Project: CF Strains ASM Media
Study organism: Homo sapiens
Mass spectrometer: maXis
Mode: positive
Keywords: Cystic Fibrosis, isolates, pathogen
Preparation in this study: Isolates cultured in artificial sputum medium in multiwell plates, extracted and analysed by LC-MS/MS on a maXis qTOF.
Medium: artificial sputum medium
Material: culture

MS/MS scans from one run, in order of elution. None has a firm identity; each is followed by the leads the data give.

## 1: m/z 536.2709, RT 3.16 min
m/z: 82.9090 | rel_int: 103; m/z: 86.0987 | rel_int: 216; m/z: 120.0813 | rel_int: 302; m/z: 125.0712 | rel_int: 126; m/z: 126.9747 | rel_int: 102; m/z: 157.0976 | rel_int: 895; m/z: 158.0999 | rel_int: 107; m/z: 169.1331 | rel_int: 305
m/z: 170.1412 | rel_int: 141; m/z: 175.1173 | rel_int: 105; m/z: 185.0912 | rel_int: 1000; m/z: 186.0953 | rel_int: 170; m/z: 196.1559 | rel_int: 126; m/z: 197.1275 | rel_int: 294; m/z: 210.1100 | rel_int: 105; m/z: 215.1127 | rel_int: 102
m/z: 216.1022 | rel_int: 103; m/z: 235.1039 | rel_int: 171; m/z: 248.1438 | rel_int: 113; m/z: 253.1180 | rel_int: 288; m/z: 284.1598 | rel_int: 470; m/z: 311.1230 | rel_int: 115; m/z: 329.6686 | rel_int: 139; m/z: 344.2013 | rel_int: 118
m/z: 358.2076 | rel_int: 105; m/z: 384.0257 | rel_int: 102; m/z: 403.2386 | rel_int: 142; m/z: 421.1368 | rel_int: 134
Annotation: By mass alone: 120.0813 C8H10N+. No confident formula. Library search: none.

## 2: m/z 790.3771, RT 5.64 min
m/z: 105.0702 | rel_int: 511 | ann: C8H9+; m/z: 106.0742 | rel_int: 119; m/z: 111.0468 | rel_int: 103; m/z: 122.0727 | rel_int: 108; m/z: 147.0630 | rel_int: 179; m/z: 164.9318 | rel_int: 106; m/z: 172.8833 | rel_int: 121; m/z: 184.0821 | rel_int: 101 | ann: C5H14NO6+
m/z: 205.0038 | rel_int: 115; m/z: 264.8558 | rel_int: 101; m/z: 267.1277 | rel_int: 137; m/z: 268.1138 | rel_int: 97 | ann: C20H14N+; m/z: 269.1303 | rel_int: 93 | ann: C21H17+; m/z: 282.2826 | rel_int: 99; m/z: 288.8599 | rel_int: 106; m/z: 330.0694 | rel_int: 90 | ann: C9H16NO12+
m/z: 339.3685 | rel_int: 115; m/z: 379.8418 | rel_int: 92; m/z: 387.1790 | rel_int: 456 | ann: C22H27O6+; m/z: 388.1808 | rel_int: 234 | ann: C14H30NO11+; m/z: 391.0186 | rel_int: 90; m/z: 399.3327 | rel_int: 92; m/z: 401.1820 | rel_int: 117 | ann: C19H29O9+; m/z: 404.2065 | rel_int: 95 | ann: C22H30NO6+
m/z: 409.1626 | rel_int: 1000 | ann: C24H25O6+; m/z: 571.0562 | rel_int: 88; m/z: 596.9813 | rel_int: 93; m/z: 605.2129 | rel_int: 95
Annotation: Tentative composition C44H56NO12+. This ion alone may not settle the call.

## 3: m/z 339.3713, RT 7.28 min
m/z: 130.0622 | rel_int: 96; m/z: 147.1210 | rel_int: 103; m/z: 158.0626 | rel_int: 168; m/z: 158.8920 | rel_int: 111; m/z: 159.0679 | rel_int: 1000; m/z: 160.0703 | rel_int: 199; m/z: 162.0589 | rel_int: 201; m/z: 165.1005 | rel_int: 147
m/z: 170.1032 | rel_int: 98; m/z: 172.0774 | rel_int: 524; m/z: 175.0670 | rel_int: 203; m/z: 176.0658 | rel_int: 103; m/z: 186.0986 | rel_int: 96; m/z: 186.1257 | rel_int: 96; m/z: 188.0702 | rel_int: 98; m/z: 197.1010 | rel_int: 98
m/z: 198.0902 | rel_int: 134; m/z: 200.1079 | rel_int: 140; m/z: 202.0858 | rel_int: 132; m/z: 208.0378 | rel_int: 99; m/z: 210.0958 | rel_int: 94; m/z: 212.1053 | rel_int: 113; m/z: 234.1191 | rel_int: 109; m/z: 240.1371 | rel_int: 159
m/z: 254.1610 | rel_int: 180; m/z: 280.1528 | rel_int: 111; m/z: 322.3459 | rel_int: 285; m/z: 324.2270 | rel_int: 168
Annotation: Neutral losses: NH3 to 322.3459. No confident formula. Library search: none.

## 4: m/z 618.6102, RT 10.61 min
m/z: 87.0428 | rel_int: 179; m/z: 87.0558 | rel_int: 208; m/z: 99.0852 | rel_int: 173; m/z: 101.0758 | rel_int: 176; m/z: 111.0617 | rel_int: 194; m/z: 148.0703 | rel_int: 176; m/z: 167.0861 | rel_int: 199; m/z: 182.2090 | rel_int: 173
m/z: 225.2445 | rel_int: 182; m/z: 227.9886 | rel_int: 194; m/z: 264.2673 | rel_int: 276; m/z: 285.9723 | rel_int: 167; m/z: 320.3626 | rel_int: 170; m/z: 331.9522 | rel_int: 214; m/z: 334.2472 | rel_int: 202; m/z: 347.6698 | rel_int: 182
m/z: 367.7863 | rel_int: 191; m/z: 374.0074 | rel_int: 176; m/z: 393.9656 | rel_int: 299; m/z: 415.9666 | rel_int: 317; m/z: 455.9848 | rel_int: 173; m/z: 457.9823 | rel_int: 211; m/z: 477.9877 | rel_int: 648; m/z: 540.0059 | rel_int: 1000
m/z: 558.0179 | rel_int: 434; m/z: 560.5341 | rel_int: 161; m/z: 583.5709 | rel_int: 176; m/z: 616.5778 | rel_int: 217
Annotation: Neutral losses: H2O + NH3 to 583.5709. By mass alone: 87.0558 C3H7N2O+, 87.0428 C4H7O2+. No confident formula. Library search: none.
